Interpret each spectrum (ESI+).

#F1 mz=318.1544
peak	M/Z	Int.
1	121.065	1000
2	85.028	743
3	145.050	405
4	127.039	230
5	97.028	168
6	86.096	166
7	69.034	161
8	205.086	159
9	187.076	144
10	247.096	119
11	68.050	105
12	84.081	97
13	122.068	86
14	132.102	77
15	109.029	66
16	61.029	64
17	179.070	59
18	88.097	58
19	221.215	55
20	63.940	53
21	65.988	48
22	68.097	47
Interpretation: [M+NH4]+ of C14H20O7; a weak lead is Salidroside, OCC1OC(OCCc2ccc(O)cc2)C(O)C(O)C1O or something close to it. Likely class: Organooxygen compounds. RT = 1.3 min.
Peak formulas, by exact mass: 247.096: C14H15O4+ (H9NO3 lost) | 205.086: C12H13O3+ | 187.076: C12H11O2+ | 145.050: C6H9O4+ | 127.039: C6H7O3+ | 121.065: C8H9O+ | 109.029: C6H5O2+ | 97.028: C5H5O2+ | 85.028: C4H5O2+ | 69.034: C4H5O+ | 61.029: C2H5O2+
Structure candidates for C14H20O7 [M+NH4]+, most likely first: Salidroside, OCC1OC(OCCc2ccc(O)cc2)C(O)C(O)C1O, p=66% | OCCc1ccc(OC2OC(CO)C(O)C(O)C2O)cc1, p=9% | something else, p=25%

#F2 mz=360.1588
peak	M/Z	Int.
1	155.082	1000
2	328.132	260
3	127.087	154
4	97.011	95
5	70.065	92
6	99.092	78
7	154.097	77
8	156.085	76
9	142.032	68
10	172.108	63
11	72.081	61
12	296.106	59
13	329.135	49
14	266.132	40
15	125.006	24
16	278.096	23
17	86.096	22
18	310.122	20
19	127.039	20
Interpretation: Tentative composition C15H26N3O5S+. RT = 1.8 min.
Peak formulas, by exact mass: 328.132: C14H22N3O4S+ (CH4O lost) | 296.106: C13H18N3O3S+ (C2H8O2 lost) | 172.108: C7H14N3O2+ | 155.082: C7H11N2O2+ | 154.097: C7H12N3O+ | 142.032: C6H8NOS+ | 127.087: C6H11N2O+ | 99.092: C5H11N2+ | 97.011: C5H5S+ | 72.081: C4H10N+ | 70.065: C4H8N+

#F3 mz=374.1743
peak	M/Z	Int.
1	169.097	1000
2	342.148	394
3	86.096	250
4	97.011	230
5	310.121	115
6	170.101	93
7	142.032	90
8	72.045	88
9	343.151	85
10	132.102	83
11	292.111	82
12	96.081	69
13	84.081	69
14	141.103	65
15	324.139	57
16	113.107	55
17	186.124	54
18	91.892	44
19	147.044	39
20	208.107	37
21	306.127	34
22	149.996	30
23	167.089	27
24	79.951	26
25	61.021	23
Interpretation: Tentative composition C16H28N3O5S+. RT = 1.6 min.
Peak formulas, by exact mass: 342.148: C15H24N3O4S+ (CH4O lost) | 324.139: C15H22N3O3S+ (CH6O2 lost) | 310.121: C14H20N3O3S+ (C2H8O2 lost) | 292.111: C14H18N3O2S+ (C2H10O3 lost) | 186.124: C8H16N3O2+ | 169.097: C8H13N2O2+ | 142.032: C6H8NOS+ | 141.103: C7H13N2O+ | 132.102: C6H14NO2+ | 113.107: C6H13N2+ | 97.011: C5H5S+ | 96.081: C6H10N+ | 86.096: C5H12N+ | 84.081: C5H10N+ | 72.045: C3H6NO+

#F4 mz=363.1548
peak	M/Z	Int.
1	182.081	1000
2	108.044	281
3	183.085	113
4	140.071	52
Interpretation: Tentative composition C18H23N2O6+. RT = 1.3 min.
Peak formulas, by exact mass: 182.081: C9H12NO3+ | 140.071: C7H10NO2+ | 108.044: C6H6NO+

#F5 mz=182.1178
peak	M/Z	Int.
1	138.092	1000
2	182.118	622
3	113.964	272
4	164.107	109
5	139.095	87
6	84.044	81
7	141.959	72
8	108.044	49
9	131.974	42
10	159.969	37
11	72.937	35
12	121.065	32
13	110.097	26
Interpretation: Tentative composition C10H16NO2+. Possibly formed in the source. RT = 1.5 min.
Peak formulas, by exact mass: 182.118: precursor | 164.107: C10H14NO+ (H2O lost) | 138.092: C8H12NO+ (C2H4O lost) | 108.044: C6H6NO+ (C4H10O lost) | 84.044: C4H6NO+ (C6H10O lost)

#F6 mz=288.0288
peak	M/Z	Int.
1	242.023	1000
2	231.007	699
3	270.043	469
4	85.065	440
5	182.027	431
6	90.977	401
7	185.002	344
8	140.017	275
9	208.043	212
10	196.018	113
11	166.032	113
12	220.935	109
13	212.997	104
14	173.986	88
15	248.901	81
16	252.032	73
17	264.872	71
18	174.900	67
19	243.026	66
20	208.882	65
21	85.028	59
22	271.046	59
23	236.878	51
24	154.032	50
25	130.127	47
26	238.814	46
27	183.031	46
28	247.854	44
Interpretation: Precursor loses CH2O2 to 242.023, C2H5NO2 to 212.997. Small ions: 85.065 C5H9O+, 85.028 C4H5O2+. RT = 1.5 min

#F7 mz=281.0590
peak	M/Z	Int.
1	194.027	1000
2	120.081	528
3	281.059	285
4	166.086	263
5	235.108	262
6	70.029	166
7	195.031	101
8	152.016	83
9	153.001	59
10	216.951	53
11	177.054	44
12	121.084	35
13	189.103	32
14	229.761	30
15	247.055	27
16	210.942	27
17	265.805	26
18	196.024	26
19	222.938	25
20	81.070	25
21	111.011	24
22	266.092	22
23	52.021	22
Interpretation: Tentative formulas, best first: C12H13N2O4S+ 0.77. The first would be C12H12N2O4S as [M+H]+. Under C12H13N2O4S+: fragments: 194.027 C9H8NO2S+, 177.054 C10H9O3+, 166.086 C9H12NO2+, 153.001 C7H5O2S+, 152.016 C7H6NOS+, 120.081 C8H10N+, 70.029 C3H4NO+. RT = 1.4 min

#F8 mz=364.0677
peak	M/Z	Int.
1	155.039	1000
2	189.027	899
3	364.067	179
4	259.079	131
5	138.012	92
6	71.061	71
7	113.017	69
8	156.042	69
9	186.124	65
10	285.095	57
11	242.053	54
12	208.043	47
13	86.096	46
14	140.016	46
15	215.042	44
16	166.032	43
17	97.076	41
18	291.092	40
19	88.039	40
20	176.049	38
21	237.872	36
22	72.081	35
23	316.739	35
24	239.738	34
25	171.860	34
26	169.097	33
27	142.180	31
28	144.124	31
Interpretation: [M+H]+ of C10H17N7O2S3; best candidate, uncertain: CC1N=C(CCSCc2csc(N=C(N)N)n2)NS(=O)(=O)N1. Likely class: Azoles. RT = 1.8 min.
Peak formulas, by exact mass: 364.067: precursor | 285.095: C10H17N6S2+ (HNO2S lost) | 259.079: C8H15N6S2+ | 242.053: C8H12N5S2+ | 215.042: C7H11N4S2+ | 189.027: C5H9N4S2+ | 186.124: C8H16N3O2+ | 155.039: C5H7N4S+ | 140.016: C6H6NOS+ | 138.012: C5H4N3S+ | 113.017: C4H5N2S+ | 97.076: C5H9N2+ | 86.096: C5H12N+ | 71.061: C3H7N2+
Structure candidates for C10H17N7O2S3 [M+H]+, most likely first: CC1N=C(CCSCc2csc(N=C(N)N)n2)NS(=O)(=O)N1, p=62% | something else, p=38%

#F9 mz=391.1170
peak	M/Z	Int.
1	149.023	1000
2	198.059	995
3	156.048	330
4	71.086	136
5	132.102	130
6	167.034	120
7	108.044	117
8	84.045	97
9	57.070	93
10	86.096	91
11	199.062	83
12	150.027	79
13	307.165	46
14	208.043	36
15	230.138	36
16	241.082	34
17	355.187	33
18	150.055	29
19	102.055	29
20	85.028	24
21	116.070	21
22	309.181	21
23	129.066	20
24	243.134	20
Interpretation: [M+NH4]+ of C15H19NO8S; a weak lead is CSc1cc(NC(C)=O)ccc1OC1OC(C(=O)O)C(O)C(O)C1O or something close to it. Likely class: Organooxygen compounds. RT = 1.3 min.
Peak formulas, by exact mass: 198.059: C9H12NO2S+ | 167.034: C8H7O4+ | 156.048: C7H10NOS+ | 149.023: C8H5O3+ | 132.102: C6H14NO2+ | 108.044: C6H6NO+ | 86.096: C5H12N+ | 84.045: C4H6NO+ | 71.086: C5H11+ | 57.070: C4H9+
Structure candidates for C15H19NO8S [M+NH4]+, most likely first: CSc1cc(NC(C)=O)ccc1OC1OC(C(=O)O)C(O)C(O)C1O, p=59% | CSc1cc(OC2OC(C(=O)O)C(O)C(O)C2O)ccc1NC(C)=O (in silico), p=4% | something else, p=37%

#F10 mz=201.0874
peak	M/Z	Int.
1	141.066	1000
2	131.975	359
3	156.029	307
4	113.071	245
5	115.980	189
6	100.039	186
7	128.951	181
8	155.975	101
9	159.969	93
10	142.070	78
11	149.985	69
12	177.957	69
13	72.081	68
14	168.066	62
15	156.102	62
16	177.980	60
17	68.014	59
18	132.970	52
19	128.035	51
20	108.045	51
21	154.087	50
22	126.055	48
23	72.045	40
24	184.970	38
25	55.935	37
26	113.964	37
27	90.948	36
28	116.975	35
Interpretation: Precursor loses C2H7N to 156.029, C2H4O2 to 141.066. Small ions: 168.066 C8H10NO3+, 156.029 C6H6NO4+, 154.087 C8H12NO2+, 141.066 C6H9N2O2+, 128.035 C5H6NO3+, 113.071 C5H9N2O+, 108.045 C6H6NO+, 100.039 C4H6NO2+, 72.081 C4H10N+, 68.014 C3H2NO+. RT = 1.4 min

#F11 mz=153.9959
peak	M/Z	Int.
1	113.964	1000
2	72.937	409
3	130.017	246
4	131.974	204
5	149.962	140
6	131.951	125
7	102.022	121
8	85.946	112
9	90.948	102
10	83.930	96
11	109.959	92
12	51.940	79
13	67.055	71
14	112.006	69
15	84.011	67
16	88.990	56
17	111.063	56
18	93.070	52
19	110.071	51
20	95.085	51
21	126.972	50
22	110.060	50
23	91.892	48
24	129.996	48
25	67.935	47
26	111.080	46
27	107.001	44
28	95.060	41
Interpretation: No confident match or formula. RT = 1.7 min

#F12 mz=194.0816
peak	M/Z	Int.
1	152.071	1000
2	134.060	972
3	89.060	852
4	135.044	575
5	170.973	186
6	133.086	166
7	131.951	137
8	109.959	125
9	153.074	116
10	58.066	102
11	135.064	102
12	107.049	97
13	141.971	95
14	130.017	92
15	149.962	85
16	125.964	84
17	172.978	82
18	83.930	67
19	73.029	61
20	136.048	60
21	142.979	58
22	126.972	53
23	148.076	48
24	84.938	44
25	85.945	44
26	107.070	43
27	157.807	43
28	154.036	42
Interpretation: Likely formula C10H11NO3 ([M+H]+, ion C10H12NO3+). RT = 1.7 min.
Peak formulas, by exact mass: 152.071: C8H10NO2+ (C2H2O lost) | 148.076: C9H10NO+ (CH2O2 lost) | 135.044: C8H7O2+ (C2H5NO lost) | 134.060: C8H8NO+ (C2H4O2 lost) | 107.049: C7H7O+ (C3H5NO2 lost) | 89.060: C4H9O2+ | 73.029: C3H5O2+ | 58.066: C3H8N+
Structure candidates for C10H11NO3 [M+H]+, most likely first: N-[2-(4-Hydroxyphenyl)-2-oxoethyl]acetamide, CC(=O)NCC(=O)c1ccc(O)cc1, p=11% | something else, p=89%

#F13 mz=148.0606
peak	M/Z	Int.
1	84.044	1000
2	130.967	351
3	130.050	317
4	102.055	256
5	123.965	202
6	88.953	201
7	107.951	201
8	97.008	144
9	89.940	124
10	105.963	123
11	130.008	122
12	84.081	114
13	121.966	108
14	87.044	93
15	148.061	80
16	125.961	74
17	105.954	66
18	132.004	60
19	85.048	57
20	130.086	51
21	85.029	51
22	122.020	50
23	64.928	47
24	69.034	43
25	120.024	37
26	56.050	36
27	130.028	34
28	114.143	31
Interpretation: Composition C5H10NO4+; not identified further. Possibly formed in the source. RT = 1.5 min

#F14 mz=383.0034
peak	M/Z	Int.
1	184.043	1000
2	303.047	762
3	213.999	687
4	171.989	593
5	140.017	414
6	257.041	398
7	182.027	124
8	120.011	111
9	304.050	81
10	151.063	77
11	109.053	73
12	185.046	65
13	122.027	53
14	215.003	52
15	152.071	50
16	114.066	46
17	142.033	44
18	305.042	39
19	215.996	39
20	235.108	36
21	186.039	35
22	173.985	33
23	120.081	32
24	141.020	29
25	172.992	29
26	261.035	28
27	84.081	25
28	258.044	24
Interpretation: Precursor loses SO3 to 303.047. Tentative formulas, best first: C14H12ClN4O3S2+ 0.09. RT = 1.2 min

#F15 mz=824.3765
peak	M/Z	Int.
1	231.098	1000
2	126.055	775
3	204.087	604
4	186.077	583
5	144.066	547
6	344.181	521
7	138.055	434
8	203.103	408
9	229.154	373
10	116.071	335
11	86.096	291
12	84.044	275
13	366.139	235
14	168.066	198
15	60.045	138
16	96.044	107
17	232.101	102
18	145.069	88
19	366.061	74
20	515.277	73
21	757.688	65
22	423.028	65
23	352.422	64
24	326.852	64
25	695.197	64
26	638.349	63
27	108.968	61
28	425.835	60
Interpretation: Small ions: 168.066 C8H10NO3+, 144.066 C6H10NO3+, 138.055 C7H8NO2+, 126.055 C6H8NO2+, 116.071 C5H10NO2+, 96.044 C5H6NO+, 86.096 C5H12N+, 84.044 C4H6NO+, 60.045 C2H6NO+. Often a marker: 86.096 (leucine or isoleucine immonium), 84.044 (glutamate or glutamine fragment); isomers are possible. RT = 1.7 min

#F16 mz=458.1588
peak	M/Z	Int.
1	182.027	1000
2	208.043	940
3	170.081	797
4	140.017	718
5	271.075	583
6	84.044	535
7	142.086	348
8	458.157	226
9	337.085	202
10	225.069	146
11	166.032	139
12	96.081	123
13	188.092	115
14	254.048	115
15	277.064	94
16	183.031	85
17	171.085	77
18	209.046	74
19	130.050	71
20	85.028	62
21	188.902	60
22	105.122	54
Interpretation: Tentative formulas, best first: C19H28N3O8S+ 0.61. The first would be C19H27N3O8S as [M+H]+. Under C19H28N3O8S+: assigned ions: 337.085 C15H17N2O5S+, 277.064 C13H13N2O3S+, 271.075 C11H15N2O4S+, 254.048 C11H12NO4S+, 225.069 C10H13N2O2S+, 208.043 C10H10NO2S+, 188.092 C8H14NO4+, 182.027 C8H8NO2S+, 170.081 C8H12NO3+, 166.032 C8H8NOS+, 142.086 C7H12NO2+, 140.017 C6H6NOS+, 130.050 C5H8NO3+, 96.081 C6H10N+, 85.028 C4H5O2+, 84.044 C4H6NO+. RT = 1.3 min

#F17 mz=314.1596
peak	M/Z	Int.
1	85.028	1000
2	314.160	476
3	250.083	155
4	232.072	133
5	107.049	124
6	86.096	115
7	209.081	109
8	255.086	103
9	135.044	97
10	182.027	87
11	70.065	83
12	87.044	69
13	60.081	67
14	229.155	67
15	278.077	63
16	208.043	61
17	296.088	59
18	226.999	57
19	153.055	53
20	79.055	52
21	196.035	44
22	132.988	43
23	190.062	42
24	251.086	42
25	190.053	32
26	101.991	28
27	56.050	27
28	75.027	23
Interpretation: Likely formula C15H23NO6 ([M+H]+, ion C15H24NO6+). Likely class: Fatty Acyls. RT = 1.4 min.
Peak formulas, by exact mass: 314.160: precursor | 255.086: C12H15O6+ (C3H9N lost) | 250.083: C13H14O5+• | 232.072: C13H12O4+• | 209.081: C11H13O4+ | 153.055: C8H9O3+ | 135.044: C8H7O2+ | 107.049: C7H7O+ | 87.044: C4H7O2+ | 86.096: C5H12N+ | 85.028: C4H5O2+ | 79.055: C6H7+ | 70.065: C4H8N+ | 60.081: C3H10N+

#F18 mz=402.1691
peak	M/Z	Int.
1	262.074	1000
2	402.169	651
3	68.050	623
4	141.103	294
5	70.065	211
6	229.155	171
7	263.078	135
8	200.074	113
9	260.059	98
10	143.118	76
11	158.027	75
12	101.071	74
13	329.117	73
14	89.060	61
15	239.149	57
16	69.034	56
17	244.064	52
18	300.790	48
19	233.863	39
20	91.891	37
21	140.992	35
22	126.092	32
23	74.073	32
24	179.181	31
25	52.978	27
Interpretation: Tentative formulas, best first: C17H28N3O6S+ 0.54. The first would be C17H27N3O6S as [M+H]+. Under C17H28N3O6S+: fragments: 329.117 C14H21N2O5S+, 262.074 C10H16NO5S+, 260.059 C10H14NO5S+, 244.064 C10H14NO4S+, 239.149 C10H23O6+, 229.155 C11H21N2O3+, 200.074 C9H14NO2S+, 158.027 C6H8NO2S+, 143.118 C7H15N2O+, 141.103 C7H13N2O+, 101.071 C4H9N2O+, 89.060 C4H9O2+, 70.065 C4H8N+, 69.034 C4H5O+, 68.050 C4H6N+. RT = 1.7 min

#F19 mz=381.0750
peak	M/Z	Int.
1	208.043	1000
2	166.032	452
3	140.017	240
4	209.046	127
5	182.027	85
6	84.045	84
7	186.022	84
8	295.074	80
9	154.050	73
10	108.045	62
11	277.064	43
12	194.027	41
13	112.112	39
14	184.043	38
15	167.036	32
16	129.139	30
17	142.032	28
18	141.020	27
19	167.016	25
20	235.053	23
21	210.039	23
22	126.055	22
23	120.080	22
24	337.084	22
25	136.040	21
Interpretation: Tentative formulas, best first: C16H17N2O7S+ 0.65. The first would be C16H16N2O7S as [M+H]+. Under C16H17N2O7S+: assigned ions: 295.074 C13H15N2O4S+, 277.064 C13H13N2O3S+, 208.043 C10H10NO2S+, 194.027 C9H8NO2S+, 186.022 C7H8NO3S+, 182.027 C8H8NO2S+, 166.032 C8H8NOS+, 154.050 C7H8NO3+, 140.017 C6H6NOS+, 108.045 C6H6NO+, 84.045 C4H6NO+. RT = 1.6 min

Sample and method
Organism: Homo sapiens
Instrument: Q Exactive
Study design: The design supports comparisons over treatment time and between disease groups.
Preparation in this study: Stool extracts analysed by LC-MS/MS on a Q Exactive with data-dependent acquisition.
This injection: clinical group: Crohn's disease; time: week 0; material: feces
Title: Untargeted Metabolomics Samples UCSD
Keywords: untargeted metabolomics, LCMS
